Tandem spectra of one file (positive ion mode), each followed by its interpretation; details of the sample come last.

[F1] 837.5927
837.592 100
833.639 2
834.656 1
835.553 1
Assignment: Tentative composition C42H86NaO14+. This ion alone may not settle the call. Retention time: 7.6 min.

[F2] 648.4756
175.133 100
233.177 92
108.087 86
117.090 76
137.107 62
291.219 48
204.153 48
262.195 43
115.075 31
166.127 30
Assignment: Low-mass fragments fit 137.107 C8H13N2+, 115.075 C6H11O2+. No confident formula. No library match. Retention time: 7.6 min.

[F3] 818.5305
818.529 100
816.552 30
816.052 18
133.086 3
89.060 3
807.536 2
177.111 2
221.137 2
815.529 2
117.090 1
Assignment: Tentative composition C46H77NO9P+. A better scan would help confirm this. Retention time: 7.8 min.

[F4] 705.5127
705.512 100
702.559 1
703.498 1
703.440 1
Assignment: Tentative composition C36H74NaO11+. This ion alone may not settle the call. Retention time: 7.7 min.

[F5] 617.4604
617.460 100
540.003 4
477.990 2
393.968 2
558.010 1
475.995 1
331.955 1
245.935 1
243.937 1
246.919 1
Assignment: Tentative composition C32H66NaO9+. This ion alone may not settle the call. Retention time: 7.7 min.

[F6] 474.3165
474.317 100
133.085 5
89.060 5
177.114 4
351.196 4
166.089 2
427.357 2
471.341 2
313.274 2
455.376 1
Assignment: Low-mass fragments fit 89.060 C4H9O2+. Commonly read as 89.060 (polyethylene glycol unit), though other structures fit. No confident formula. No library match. Retention time: 7.6 min.

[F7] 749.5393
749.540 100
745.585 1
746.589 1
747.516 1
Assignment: Tentative composition C38H78NaO12+. This ion alone may not settle the call. Retention time: 7.6 min.

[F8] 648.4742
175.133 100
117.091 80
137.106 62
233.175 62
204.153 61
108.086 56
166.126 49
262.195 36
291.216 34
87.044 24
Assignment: Low-mass fragments fit 117.091 C6H13O2+, 87.044 C4H7O2+. No confident formula. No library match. Retention time: 7.7 min.

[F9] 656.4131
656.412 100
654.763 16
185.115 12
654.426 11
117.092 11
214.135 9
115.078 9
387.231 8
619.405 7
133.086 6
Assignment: Low-mass fragments fit 133.086 C6H13O3+. Commonly read as 133.086 (polyethylene glycol unit), though other structures fit. No confident formula. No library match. Retention time: 7.7 min.

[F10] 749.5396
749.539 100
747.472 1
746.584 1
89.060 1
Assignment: Tentative composition C38H78NaO12+. This ion alone may not settle the call. Retention time: 7.7 min.

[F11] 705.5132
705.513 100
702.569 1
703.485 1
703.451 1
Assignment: Tentative composition C36H74NaO11+. This ion alone may not settle the call. Retention time: 7.7 min.

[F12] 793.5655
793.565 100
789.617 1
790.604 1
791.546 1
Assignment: Tentative composition C40H82NaO13+. This ion alone may not settle the call. Retention time: 7.6 min.

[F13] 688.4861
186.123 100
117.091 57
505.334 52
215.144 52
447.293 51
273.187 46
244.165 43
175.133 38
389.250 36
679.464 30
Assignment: Low-mass fragments fit 117.091 C6H13O2+. No confident formula. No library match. Retention time: 7.8 min.

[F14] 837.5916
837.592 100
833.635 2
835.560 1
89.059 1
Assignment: Tentative composition C42H86NaO14+. This ion alone may not settle the call. Retention time: 7.6 min.

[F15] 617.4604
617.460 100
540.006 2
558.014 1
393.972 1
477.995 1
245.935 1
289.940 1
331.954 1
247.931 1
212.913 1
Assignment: Tentative composition C32H66NaO9+. This ion alone may not settle the call. Retention time: 7.7 min.

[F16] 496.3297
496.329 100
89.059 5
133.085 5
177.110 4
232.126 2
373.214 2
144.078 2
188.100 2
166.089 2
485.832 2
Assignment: Low-mass fragments fit 89.059 C4H9O2+. Commonly read as 89.059 (polyethylene glycol unit), though other structures fit. No confident formula. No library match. Retention time: 7.6 min.

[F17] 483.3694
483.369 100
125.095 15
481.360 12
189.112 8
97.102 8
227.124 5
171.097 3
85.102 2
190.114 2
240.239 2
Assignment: Tentative composition C28H51O6+. A better scan would help confirm this. Retention time: 7.6 min.

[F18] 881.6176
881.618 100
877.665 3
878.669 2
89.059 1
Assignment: Tentative composition C44H90NaO15+. This ion alone may not settle the call. Retention time: 7.6 min.

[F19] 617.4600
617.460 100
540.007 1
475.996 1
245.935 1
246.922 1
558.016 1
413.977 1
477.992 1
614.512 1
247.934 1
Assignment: Tentative composition C32H66NaO9+. This ion alone may not settle the call. Retention time: 7.7 min.

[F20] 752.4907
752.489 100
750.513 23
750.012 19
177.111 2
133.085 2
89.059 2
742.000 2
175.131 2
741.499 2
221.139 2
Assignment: Low-mass fragments fit 89.059 C4H9O2+. No confident formula. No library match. Retention time: 7.9 min.

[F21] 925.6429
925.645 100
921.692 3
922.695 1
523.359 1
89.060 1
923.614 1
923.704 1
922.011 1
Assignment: Tentative composition C46H94NaO16+. This ion alone may not settle the call. Retention time: 7.6 min.

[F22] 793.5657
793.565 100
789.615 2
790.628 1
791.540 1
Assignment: Tentative composition C40H82NaO13+. This ion alone may not settle the call. Retention time: 7.6 min.

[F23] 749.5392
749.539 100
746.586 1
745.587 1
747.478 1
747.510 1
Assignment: Tentative composition C38H78NaO12+. This ion alone may not settle the call. Retention time: 7.6 min.

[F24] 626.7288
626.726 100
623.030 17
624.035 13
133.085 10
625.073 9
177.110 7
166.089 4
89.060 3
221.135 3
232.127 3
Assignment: Low-mass fragments fit 133.085 C6H13O3+, 89.060 C4H9O2+. Commonly read as 133.085 (polyethylene glycol unit), 89.060 (polyethylene glycol unit), though other structures fit. No confident formula. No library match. Retention time: 7.7 min.

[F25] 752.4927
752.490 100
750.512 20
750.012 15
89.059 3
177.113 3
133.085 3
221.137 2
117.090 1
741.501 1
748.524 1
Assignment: Low-mass fragments fit 89.059 C4H9O2+. Commonly read as 89.059 (polyethylene glycol unit), though other structures fit. No confident formula. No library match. Retention time: 7.9 min.

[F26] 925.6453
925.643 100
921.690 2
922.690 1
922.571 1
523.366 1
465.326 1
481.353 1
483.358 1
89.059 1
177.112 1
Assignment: Tentative composition C46H94NaO16+. This ion alone may not settle the call. Retention time: 7.6 min.

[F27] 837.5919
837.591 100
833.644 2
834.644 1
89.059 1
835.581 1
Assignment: Tentative composition C42H86NaO14+. This ion alone may not settle the call. Retention time: 7.6 min.

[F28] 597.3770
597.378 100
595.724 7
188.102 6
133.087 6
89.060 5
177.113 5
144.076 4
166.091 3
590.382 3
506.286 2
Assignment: Low-mass fragments fit 144.076 C5H10N3O2+, 89.060 C4H9O2+. Commonly read as 89.060 (polyethylene glycol unit), though other structures fit. No confident formula. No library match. Retention time: 7.8 min.

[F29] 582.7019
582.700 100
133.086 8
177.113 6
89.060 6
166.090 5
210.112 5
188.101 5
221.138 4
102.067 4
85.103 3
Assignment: Low-mass fragments fit 133.086 C6H13O3+, 89.060 C4H9O2+. Commonly read as 133.086 (polyethylene glycol unit), 89.060 (polyethylene glycol unit), though other structures fit. No confident formula. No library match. Retention time: 7.8 min.

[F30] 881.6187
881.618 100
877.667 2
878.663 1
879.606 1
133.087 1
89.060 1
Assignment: Tentative composition C44H90NaO15+. This ion alone may not settle the call. Retention time: 7.6 min.
